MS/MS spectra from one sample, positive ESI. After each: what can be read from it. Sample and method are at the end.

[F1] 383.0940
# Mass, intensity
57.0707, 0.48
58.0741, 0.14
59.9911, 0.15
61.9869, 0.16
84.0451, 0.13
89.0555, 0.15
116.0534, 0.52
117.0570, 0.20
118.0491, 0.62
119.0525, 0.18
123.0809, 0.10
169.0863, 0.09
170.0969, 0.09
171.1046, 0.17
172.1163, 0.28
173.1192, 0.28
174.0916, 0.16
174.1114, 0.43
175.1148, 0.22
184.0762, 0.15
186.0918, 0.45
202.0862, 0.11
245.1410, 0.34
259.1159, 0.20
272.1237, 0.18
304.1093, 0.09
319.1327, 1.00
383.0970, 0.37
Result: Small ions: 123.0809 C8H11O+, 84.0451 C4H6NO+, 57.0707 C4H9+. No confident formula. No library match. RT 16.2 min.

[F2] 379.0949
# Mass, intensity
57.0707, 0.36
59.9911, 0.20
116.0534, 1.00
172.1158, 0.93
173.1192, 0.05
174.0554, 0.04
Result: Small ions: 57.0707 C4H9+. Tentative formulas, best first: C17H19N2O6S+ (90% of fragment height). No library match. RT 16.2 min.

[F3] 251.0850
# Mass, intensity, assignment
170.0967, 0.03, 
171.0909, 0.03, 
171.1036, 0.05, 
185.1077, 0.02, 
236.0618, 0.73, C11H12N2O2S+•
237.0628, 0.09, 
251.0853, 1.00, C12H15N2O2S+ precursor
Result: Likely Dansylamide, CN(C)c1cccc2c(S(N)(=O)=O)cccc12 (C12H14N2O2S, [M+H]+). Likely class: Naphthalenes. RT 16.3 min.
Structure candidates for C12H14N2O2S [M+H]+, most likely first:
  Dansylamide, CN(C)c1cccc2c(S(N)(=O)=O)cccc12 0.78
  something else 0.22

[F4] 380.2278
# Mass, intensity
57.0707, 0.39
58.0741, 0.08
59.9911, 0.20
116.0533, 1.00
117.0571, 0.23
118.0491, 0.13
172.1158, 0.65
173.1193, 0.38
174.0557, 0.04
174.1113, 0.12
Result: Tentative composition C17H34NO8+. This scan alone may not settle the call. Some main peaks are unassigned, so the spectrum may be mixed. RT 16.3 min.

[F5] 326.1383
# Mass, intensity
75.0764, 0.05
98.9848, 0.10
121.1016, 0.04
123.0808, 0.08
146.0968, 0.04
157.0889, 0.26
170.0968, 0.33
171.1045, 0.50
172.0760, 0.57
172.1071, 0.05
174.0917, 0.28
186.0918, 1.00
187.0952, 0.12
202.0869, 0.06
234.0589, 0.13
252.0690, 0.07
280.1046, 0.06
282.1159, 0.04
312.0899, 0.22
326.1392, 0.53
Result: Tentative formulas, best first: C19H20NO4+ (66% of fragment height). Under C19H20NO4+: peaks explained: 202.0869 C12H12NO2+, 186.0918 C12H12NO+, 172.0760 C11H10NO+, 123.0808 C8H11O+, 121.1016 C9H13+. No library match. RT 16.3 min.

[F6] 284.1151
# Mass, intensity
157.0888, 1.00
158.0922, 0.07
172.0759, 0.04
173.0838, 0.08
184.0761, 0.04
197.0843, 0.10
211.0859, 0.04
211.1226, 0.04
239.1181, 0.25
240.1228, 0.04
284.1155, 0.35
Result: No confident formula. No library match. RT 16.3 min.

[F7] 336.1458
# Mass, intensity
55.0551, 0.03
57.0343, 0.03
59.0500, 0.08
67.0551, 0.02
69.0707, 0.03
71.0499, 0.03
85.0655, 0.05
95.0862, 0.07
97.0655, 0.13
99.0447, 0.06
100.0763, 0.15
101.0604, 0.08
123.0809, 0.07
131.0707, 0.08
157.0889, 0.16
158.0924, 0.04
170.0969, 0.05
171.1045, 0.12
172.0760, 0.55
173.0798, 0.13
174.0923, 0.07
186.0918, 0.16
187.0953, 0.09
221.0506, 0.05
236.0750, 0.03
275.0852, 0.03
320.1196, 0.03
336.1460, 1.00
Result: Ion C17H23N2O3S+, likely [M+H]+ of C17H22N2O3S; structure open. What was isolated is the M+1 isotope of that ion. RT 16.3 min.

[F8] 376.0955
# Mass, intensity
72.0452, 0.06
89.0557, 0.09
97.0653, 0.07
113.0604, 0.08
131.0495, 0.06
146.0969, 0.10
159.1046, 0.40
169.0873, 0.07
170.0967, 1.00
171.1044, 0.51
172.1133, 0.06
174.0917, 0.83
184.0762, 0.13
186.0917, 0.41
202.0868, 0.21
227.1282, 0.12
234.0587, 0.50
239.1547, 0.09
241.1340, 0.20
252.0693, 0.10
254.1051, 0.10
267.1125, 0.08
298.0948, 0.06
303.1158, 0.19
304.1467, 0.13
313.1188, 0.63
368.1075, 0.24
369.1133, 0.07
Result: Small ions: 172.1133 C12H14N+, 169.0873 C9H13O3+, 146.0969 C10H12N+, 113.0604 C6H9O2+, 97.0653 C6H9O+, 72.0452 C3H6NO+. Tentative formulas, best first: C17H18N3O5S+ (75% of fragment height). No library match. RT 16.3 min.

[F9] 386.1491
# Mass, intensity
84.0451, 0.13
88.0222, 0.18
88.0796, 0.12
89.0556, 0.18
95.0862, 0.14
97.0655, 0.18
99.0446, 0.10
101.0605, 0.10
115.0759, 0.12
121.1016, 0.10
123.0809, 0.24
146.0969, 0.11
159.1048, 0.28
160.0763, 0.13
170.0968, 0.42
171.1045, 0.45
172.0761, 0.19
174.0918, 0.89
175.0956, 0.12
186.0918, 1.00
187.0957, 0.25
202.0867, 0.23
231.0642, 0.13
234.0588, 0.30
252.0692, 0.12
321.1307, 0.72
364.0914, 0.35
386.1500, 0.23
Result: Small ions: 146.0969 C10H12N+, 123.0809 C8H11O+, 121.1016 C9H13+, 115.0759 C6H11O2+, 101.0605 C5H9O2+, 99.0446 C5H7O2+, 97.0655 C6H9O+, 95.0862 C7H11+, 84.0451 C4H6NO+. No confident formula. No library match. RT 16.3 min.

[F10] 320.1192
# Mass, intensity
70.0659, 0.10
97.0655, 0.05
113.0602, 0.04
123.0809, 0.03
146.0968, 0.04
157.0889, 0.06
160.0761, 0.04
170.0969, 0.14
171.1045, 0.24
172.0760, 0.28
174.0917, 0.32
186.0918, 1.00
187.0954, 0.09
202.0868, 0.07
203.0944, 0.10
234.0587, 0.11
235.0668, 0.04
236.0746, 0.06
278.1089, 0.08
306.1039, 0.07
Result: Small ions: 97.0655 C6H9O+, 70.0659 C4H8N+. No confident formula. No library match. RT 16.3 min.

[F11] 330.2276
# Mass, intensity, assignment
57.0707, 0.17, C4H9+
69.0708, 0.11, C5H9+
83.0862, 0.12, C6H11+
88.0222, 0.16, 
93.0707, 0.16, C7H9+
95.0862, 0.24, C7H11+
97.0655, 0.41, C6H9O+
98.9849, 0.58, 
99.0447, 0.30, C5H7O2+
99.0810, 0.16, C6H11O+
101.0603, 0.20, C5H9O2+
107.0862, 0.13, C8H11+
108.0450, 0.27, 
109.0653, 0.10, C7H9O+
109.1017, 0.20, C8H13+
111.0809, 0.22, C7H11O+
113.0602, 0.18, C6H9O2+
115.0759, 0.16, C6H11O2+
116.0534, 0.18, 
121.1016, 0.18, C9H13+
123.0809, 0.35, C8H11O+
123.1173, 0.12, C9H15+
137.0963, 0.16, C9H13O+
171.1043, 0.11, 
257.1078, 0.17, 
268.2639, 1.00, 
269.2673, 0.29, 
277.1806, 0.11, C17H25O3+ loss of 2 H2O + NH3
Result: Tentative composition C17H32NO5+. RT 16.3 min.

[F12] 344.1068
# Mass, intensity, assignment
57.0707, 0.05, C4H9+
97.0655, 0.09, C6H9O+
110.0481, 0.18, C5H6N2O+•
111.0809, 0.05, C7H11O+
113.0601, 0.05, C6H9O2+
121.1016, 0.06, C9H13+
123.0809, 0.08, C8H11O+
146.0968, 0.05, C10H12N+
160.0761, 0.08, C10H10NO+
170.0967, 0.19, 
171.1046, 0.27, 
172.1171, 0.08, 
174.0917, 0.48, 
175.0979, 0.05, 
186.0918, 0.45, C12H12NO+
187.0956, 0.06, 
194.0097, 1.00, 
195.0128, 0.06, 
202.0862, 0.09, 
203.0944, 0.25, C12H13NO2+•
218.0637, 0.06, C12H12NOS+
234.0586, 0.15, C12H12NO2S+
235.0665, 0.38, C12H13NO2S+•
236.0735, 0.11, 
240.2326, 0.20, 
262.1342, 0.09, C17H16N3+ loss of H2O3S
308.0857, 0.09, C17H14N3OS+ loss of 2 H2O
344.1071, 0.26, C17H18N3O3S+ precursor
Result: Ion C17H18N3O3S+, likely [M+H]+ of C17H17N3O3S; structure open. RT 16.3 min.

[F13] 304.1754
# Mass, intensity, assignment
97.0654, 0.04, 
99.0446, 0.03, 
113.0602, 0.08, C6H9O2+
123.1173, 0.04, 
151.1119, 0.03, 
168.0812, 0.05, 
170.0969, 0.09, 
171.1046, 1.00, 
172.1074, 0.09, 
186.0915, 0.06, C12H12NO+
187.0993, 0.11, C12H13NO+•
199.0938, 0.04, 
213.1061, 0.22, 
215.1020, 0.03, 
229.1137, 0.03, 
229.1465, 0.03, 
241.1284, 0.05, 
258.1444, 0.23, 
259.1506, 0.04, 
Result: Tentative composition C14H26NO6+. This scan alone may not settle the call. RT 16.3 min.

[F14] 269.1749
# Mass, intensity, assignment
57.0707, 0.09, C4H9+
59.0499, 0.07, C3H7O+
81.0706, 0.07, C6H9+
83.0862, 0.06, C6H11+
88.0221, 0.10, 
93.0706, 0.08, C7H9+
95.0861, 0.13, C7H11+
97.0654, 0.18, C6H9O+
99.0447, 0.10, C5H7O2+
99.0813, 0.07, C6H11O+
107.0860, 0.12, C8H11+
109.0654, 0.08, C7H9O+
109.1018, 0.12, C8H13+
111.0810, 0.11, C7H11O+
113.0602, 0.17, C6H9O2+
121.1018, 0.16, C9H13+
123.0809, 0.35, C8H11O+
123.1173, 0.11, C9H15+
125.0964, 0.09, C8H13O+
135.1171, 0.07, C10H15+
137.0964, 0.15, C9H13O+
147.1174, 0.06, C11H15+
151.1120, 0.08, C10H15O+
167.9940, 1.00, 
172.9901, 0.08, 
193.1226, 0.06, C12H17O2+ loss of C3H8O2
207.0809, 0.17, 
246.9187, 0.18, 
Result: Tentative composition C15H25O4+. RT 16.3 min.

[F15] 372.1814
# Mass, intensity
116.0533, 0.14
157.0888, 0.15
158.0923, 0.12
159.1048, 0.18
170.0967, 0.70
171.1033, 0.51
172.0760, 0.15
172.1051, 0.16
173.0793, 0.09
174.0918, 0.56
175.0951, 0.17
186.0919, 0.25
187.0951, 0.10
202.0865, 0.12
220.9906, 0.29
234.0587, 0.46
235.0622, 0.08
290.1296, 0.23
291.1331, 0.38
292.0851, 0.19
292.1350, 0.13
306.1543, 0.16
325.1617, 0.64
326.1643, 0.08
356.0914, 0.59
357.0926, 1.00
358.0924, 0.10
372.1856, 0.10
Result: No confident formula. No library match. RT 16.3 min.

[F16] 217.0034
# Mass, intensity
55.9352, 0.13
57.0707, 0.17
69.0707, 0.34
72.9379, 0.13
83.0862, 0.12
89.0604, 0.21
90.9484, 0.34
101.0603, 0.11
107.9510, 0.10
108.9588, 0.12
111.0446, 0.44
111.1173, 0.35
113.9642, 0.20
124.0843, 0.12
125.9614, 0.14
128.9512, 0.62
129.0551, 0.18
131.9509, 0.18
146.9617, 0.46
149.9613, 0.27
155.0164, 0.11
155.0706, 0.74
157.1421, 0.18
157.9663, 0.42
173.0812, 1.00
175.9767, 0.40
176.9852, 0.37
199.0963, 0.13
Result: Likely inorganic or metal-containing ion. RT 16.3 min.

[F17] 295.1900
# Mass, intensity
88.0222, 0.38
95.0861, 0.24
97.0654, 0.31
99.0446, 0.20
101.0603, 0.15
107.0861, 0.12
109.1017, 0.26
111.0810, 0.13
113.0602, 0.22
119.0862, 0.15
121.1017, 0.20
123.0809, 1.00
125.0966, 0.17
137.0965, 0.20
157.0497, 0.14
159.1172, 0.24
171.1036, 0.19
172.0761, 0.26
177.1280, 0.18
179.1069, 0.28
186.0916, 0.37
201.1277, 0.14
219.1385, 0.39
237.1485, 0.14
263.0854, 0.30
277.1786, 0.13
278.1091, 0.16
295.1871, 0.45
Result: Small ions: 159.1172 C12H15+, 137.0965 C9H13O+, 125.0966 C8H13O+, 123.0809 C8H11O+, 121.1017 C9H13+, 119.0862 C9H11+, 113.0602 C6H9O2+, 111.0810 C7H11O+, 109.1017 C8H13+, 107.0861 C8H11+, 101.0603 C5H9O2+, 99.0446 C5H7O2+, 97.0654 C6H9O+, 95.0861 C7H11+. No confident formula. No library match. RT 16.3 min.

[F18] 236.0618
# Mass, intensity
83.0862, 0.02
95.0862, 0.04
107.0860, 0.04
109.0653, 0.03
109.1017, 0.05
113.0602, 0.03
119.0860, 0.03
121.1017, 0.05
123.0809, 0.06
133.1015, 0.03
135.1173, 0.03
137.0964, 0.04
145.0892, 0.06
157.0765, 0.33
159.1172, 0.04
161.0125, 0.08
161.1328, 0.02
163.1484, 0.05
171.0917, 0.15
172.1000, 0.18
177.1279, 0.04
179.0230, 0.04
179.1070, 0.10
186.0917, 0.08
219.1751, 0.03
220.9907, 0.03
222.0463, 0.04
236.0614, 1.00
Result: Small ions: 157.0765 C10H9N2+. No confident formula. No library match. RT 16.3 min.

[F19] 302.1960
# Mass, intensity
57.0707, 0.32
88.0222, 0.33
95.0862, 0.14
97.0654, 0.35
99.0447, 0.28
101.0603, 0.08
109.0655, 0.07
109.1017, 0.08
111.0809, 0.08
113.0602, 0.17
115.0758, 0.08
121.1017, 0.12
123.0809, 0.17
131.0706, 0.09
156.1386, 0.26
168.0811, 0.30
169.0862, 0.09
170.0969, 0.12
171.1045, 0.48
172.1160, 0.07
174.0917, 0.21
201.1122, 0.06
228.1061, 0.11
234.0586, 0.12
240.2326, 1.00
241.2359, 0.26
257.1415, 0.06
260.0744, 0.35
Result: Tentative composition C15H28NO5+. This scan alone may not settle the call. RT 16.3 min.

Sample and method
Source given for the study: environmental samples
Method: amino acid targeted analysis
Material: fracking fluid
Dataset: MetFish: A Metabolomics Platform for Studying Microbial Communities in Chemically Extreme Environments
